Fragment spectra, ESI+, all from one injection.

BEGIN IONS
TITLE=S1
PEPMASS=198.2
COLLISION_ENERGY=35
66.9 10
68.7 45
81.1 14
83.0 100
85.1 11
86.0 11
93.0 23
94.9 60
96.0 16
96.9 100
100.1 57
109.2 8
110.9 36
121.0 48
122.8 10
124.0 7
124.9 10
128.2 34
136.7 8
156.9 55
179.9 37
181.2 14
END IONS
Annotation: Ion formula probably C12H24NO+. This spectrum alone may not be enough to confirm it. Elutes at 18.9 min.

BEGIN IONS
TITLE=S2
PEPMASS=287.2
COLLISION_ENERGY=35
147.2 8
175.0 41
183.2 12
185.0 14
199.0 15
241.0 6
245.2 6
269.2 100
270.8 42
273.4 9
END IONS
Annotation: Ion formula probably C16H31O4+. This spectrum alone may not be enough to confirm it. Elutes at 19.8 min.

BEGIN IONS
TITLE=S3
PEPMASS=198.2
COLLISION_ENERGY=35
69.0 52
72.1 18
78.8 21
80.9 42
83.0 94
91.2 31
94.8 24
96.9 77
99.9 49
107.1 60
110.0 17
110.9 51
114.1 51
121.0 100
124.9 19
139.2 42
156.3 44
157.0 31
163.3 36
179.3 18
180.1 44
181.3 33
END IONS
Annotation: Ion formula probably C12H24NO+. This spectrum alone may not be enough to confirm it. Elutes at 20.6 min.

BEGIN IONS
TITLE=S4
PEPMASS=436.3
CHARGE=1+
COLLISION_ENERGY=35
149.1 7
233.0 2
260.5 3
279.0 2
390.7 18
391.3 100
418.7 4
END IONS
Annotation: Ion formula probably C26H46NO4+. This spectrum alone may not be enough to confirm it. Elutes at 18.5 min.

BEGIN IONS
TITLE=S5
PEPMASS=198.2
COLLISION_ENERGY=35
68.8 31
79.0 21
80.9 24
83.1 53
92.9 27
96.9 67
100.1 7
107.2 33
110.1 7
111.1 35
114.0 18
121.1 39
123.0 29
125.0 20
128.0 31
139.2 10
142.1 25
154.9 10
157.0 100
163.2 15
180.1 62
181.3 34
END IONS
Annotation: Ion formula probably C12H24NO+. This spectrum alone may not be enough to confirm it. The spectrum may be mixed. Elutes at 21.8 min.

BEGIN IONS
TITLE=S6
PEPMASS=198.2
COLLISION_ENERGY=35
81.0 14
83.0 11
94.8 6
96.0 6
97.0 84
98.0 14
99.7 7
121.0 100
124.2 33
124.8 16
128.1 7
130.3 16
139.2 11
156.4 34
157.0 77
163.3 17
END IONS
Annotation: Ion formula probably C12H24NO+. This spectrum alone may not be enough to confirm it. Elutes at 20.1 min.

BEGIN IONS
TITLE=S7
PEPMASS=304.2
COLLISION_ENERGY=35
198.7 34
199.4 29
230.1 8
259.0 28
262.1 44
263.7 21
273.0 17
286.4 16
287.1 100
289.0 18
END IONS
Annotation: Ion formula probably C16H34NO4+. Another ion of the same compound would help confirm this. The spectrum may be mixed. Elutes at 19.5 min.

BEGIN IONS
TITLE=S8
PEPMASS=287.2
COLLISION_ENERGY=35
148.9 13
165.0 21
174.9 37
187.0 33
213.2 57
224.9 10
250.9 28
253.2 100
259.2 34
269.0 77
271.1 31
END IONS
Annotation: Ion formula probably C16H31O4+. This spectrum alone may not be enough to confirm it. Elutes at 19.0 min.

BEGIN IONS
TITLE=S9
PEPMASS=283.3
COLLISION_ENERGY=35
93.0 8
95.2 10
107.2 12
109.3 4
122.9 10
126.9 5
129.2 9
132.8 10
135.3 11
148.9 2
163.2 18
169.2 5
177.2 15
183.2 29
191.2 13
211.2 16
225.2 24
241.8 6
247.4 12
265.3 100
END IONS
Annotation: Ion formula probably C18H35O2+. A better scan would help confirm this. Elutes at 20.3 min.

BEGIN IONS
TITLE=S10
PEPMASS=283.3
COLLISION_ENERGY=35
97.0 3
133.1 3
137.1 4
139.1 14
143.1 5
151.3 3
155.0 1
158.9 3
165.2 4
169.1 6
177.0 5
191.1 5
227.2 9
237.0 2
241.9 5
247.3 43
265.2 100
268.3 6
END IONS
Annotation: Ion formula probably C18H35O2+. This spectrum alone may not be enough to confirm it. Elutes at 19.8 min.

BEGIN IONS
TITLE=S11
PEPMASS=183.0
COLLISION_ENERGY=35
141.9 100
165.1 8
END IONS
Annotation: Likely inorganic or metal-containing ion. A better scan would help confirm this. (p = 0.78). Elutes at 18.4 min.

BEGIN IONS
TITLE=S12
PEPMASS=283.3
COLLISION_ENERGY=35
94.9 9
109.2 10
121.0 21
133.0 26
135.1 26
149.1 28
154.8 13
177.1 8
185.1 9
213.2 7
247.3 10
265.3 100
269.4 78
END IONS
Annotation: Ion formula probably C18H35O2+. This spectrum alone may not be enough to confirm it. Elutes at 18.0 min.

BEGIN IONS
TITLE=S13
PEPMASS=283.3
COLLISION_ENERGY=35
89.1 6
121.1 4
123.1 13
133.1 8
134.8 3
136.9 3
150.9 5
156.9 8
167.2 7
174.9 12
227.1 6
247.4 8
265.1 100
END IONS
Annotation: Ion formula probably C18H35O2+. This spectrum alone may not be enough to confirm it. Elutes at 18.9 min.

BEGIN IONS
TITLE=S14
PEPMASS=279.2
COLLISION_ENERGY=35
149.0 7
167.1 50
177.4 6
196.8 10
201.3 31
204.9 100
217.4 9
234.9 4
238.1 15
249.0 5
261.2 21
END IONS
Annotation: Ion formula probably C16H23O4+. This spectrum alone may not be enough to confirm it. Elutes at 20.1 min.

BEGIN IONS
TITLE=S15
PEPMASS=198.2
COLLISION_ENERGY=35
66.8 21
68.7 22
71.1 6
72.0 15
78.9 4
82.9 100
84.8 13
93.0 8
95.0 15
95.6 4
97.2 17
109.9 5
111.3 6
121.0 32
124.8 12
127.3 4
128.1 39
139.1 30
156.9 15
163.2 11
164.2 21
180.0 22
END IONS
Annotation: Ion formula probably C12H24NO+. This spectrum alone may not be enough to confirm it. Elutes at 18.5 min.

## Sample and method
Instrument: LTQ-FT (Thermo Fisher Scientific)
Run details: a blank or control run
Dataset: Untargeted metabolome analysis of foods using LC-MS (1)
